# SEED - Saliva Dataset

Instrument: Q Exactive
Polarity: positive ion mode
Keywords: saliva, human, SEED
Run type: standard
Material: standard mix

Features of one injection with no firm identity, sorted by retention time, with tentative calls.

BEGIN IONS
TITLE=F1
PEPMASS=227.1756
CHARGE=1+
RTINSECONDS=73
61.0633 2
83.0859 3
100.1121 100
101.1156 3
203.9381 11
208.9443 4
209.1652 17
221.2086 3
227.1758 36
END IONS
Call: Likely formula C12H22N2O2 ([M+H]+, ion C12H23N2O2+).
Peaks:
227.1758 C12H23N2O2+ (precursor)
209.1652 C12H21N2O+ (H2O lost)
100.1121 C6H14N+
Candidates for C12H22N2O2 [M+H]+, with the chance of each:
1,8-diazacyclotetradecane-2,7-dione, O=C1CCCCC(=O)NCCCCCCN1 0.56
not listed 0.44

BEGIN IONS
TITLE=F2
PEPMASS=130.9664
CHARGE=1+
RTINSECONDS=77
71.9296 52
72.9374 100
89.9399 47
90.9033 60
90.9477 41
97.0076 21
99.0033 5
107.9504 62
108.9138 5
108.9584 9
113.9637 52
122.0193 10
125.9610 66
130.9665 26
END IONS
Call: Probably not a sample metabolite as such: iron adduct ion, FeC2H5NO2+.

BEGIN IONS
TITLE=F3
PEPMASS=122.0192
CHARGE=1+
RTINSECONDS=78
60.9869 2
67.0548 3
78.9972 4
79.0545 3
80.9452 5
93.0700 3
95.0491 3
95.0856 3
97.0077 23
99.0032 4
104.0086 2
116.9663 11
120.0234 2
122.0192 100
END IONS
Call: Neutral losses: H2O to 104.0086.

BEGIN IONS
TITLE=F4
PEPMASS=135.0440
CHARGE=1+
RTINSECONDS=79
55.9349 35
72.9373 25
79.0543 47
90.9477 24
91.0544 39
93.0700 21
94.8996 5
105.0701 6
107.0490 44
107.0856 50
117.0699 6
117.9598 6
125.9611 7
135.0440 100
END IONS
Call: Ion formula C8H7O2+; adduct and structure open.

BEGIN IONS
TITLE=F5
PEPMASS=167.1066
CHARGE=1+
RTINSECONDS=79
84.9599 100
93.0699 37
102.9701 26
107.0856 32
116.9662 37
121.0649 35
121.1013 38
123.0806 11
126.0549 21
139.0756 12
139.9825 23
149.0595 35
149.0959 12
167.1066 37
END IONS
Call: Likely formula C10H14O2 ([M+H]+, ion C10H15O2+).

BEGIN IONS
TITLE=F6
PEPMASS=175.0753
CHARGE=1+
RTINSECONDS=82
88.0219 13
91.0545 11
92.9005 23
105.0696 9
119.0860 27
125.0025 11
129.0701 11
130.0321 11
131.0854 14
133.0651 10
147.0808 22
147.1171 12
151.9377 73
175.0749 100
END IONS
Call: Tentative composition C11H11O2+.

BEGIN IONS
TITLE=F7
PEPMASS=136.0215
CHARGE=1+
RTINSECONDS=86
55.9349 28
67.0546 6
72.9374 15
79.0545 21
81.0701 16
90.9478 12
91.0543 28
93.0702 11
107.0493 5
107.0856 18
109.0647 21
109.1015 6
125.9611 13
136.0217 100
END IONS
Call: Not annotated.

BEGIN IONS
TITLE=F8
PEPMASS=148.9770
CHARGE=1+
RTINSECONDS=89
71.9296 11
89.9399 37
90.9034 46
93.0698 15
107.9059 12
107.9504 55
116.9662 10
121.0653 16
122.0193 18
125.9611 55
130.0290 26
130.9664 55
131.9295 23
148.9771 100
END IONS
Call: Reads as inorganic or metal-containing ion.
